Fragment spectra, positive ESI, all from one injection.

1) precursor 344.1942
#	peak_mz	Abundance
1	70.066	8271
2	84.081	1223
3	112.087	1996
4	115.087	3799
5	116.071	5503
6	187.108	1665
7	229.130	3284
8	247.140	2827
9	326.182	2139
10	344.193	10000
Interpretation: Best ion formula, uncertain: C14H26N5O5+. (p = 0.77). Retention 223 s.
Annotated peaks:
344.193: C14H26N5O5+ precursor
326.182: C14H24N5O4+ (loss of H2O)
247.140: C9H19N4O4+ (loss of C5H7NO)
229.130: C9H17N4O3+
187.108: C8H15N2O3+
116.071: C5H10NO2+
115.087: C5H11N2O+
112.087: C5H10N3+
84.081: C5H10N+
70.066: C4H8N+

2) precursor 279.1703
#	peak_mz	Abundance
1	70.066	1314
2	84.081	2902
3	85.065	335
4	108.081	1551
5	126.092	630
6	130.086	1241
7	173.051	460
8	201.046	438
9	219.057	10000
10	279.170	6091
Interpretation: Composition C15H23N2O3+; not identified further. This ion alone may not settle the call. Retention 216 s.

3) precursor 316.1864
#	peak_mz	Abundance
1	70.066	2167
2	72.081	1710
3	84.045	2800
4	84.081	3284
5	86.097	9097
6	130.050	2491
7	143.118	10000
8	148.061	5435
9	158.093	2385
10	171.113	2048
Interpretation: C14H26N3O5+; most likely C14H25N3O5 as [M+H]+. No structure assigned. (p = 0.75). Retention 229 s.
Annotated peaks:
171.113: C8H15N2O2+
158.093: C6H12N3O2+
148.061: C5H10NO4+
143.118: C7H15N2O+
130.050: C5H8NO3+
86.097: C5H12N+
84.081: C5H10N+
84.045: C4H6NO+
72.081: C4H10N+
70.066: C4H8N+

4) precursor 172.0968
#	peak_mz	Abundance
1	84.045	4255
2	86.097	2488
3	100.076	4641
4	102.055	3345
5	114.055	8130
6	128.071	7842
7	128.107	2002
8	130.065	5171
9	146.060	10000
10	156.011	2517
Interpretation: Composition C8H14NO3+; not identified further. (p = 0.99). Retention 217 s.
Annotated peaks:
128.107: C7H14NO+ (loss of CO2)
128.071: C6H10NO2+ (loss of C2H4O)
114.055: C5H8NO2+ (loss of C3H6O)
102.055: C4H8NO2+ (loss of C4H6O)
100.076: C5H10NO+ (loss of C3H4O2)
86.097: C5H12N+ (loss of C3H2O3)
84.045: C4H6NO+ (loss of C4H8O2)

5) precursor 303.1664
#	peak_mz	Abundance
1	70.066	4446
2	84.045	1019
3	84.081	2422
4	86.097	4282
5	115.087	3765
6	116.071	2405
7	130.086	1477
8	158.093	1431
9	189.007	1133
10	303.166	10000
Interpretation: Best ion formula, uncertain: C12H23N4O5+. Likely class: Carboxylic acids and derivatives. (p = 0.81). Retention 227 s.
Annotated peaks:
303.166: C12H23N4O5+ precursor
158.093: C6H12N3O2+
130.086: C6H12NO2+
116.071: C5H10NO2+
115.087: C5H11N2O+
86.097: C5H12N+
84.081: C5H10N+
84.045: C4H6NO+
70.066: C4H8N+

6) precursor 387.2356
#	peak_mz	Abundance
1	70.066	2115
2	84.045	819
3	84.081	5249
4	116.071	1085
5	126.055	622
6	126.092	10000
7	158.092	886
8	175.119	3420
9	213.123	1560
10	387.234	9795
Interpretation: Candidate ion formulas, none certain: C16H31N6O5+ 0.73. The first would be C16H30N6O5 as [M+H]+. Under C16H31N6O5+: fragment formulas: 213.123 C10H17N2O3+, 175.119 C6H15N4O2+, 158.092 C6H12N3O2+, 126.092 C7H12NO+, 126.055 C6H8NO2+, 116.071 C5H10NO2+, 84.081 C5H10N+, 84.045 C4H6NO+, 70.066 C4H8N+. Retention 224 s.

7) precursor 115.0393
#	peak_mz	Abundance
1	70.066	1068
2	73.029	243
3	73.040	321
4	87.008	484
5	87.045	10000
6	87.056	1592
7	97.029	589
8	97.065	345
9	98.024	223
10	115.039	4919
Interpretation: Precursor loses CO to 87.045. Small ions: 97.029 C5H5O2+, 87.045 C4H7O2+. Retention 220 s.

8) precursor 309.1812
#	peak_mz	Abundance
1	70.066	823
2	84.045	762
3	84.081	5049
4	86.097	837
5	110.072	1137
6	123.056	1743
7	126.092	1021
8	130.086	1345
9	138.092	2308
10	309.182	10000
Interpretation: Candidate ion formulas, none certain: C16H25N2O4+ 0.56. The first would be C16H24N2O4 as [M+H]+. Under C16H25N2O4+: peaks explained: 138.092 C8H12NO+, 130.086 C6H12NO2+, 126.092 C7H12NO+, 123.056 C6H7N2O+, 86.097 C5H12N+, 84.081 C5H10N+, 84.045 C4H6NO+, 70.066 C4H8N+. Retention 229 s.

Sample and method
Source: Streptomyces pratensis
MS platform: Q Exactive
Run details: extract: PBS; genotype: wild type; medium: SY
Project: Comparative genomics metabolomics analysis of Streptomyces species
